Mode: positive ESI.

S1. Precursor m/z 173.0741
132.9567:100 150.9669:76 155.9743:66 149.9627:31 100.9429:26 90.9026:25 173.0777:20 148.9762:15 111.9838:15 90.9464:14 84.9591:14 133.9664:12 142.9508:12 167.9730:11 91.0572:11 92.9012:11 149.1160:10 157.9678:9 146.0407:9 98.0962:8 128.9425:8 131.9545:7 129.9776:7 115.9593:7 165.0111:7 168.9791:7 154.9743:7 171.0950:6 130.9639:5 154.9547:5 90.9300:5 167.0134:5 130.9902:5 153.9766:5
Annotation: Small ions: 98.0962 C6H12N+. No formula scored well. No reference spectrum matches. Retention time: 15.0 min.

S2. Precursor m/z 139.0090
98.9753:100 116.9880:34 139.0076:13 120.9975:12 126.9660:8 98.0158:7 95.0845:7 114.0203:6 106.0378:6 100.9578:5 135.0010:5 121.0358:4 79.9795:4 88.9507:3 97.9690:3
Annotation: Neutral losses: H2O to 120.9975. No formula scored well. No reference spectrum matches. Retention time: 15.0 min.

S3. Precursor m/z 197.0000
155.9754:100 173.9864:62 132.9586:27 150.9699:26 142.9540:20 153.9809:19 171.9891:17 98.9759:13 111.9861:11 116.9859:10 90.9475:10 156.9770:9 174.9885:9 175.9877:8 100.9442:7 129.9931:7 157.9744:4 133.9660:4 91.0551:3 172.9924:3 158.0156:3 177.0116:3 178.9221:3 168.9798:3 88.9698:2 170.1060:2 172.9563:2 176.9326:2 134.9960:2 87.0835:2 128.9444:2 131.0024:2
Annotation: Reads as inorganic or metal-containing ion. (p = 0.80). Retention time: 15.0 min.

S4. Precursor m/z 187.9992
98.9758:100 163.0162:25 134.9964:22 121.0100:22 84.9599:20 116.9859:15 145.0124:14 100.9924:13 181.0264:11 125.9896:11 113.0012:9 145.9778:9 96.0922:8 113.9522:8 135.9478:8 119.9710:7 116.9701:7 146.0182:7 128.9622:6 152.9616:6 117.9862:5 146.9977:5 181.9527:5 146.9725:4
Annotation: Reads as inorganic or metal-containing ion. A better scan would help confirm this. (p = 0.53). Retention time: 15.0 min.

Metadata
Source: Mus musculus
Instrument: maXis
Health: autism spectrum disorder model
Dataset: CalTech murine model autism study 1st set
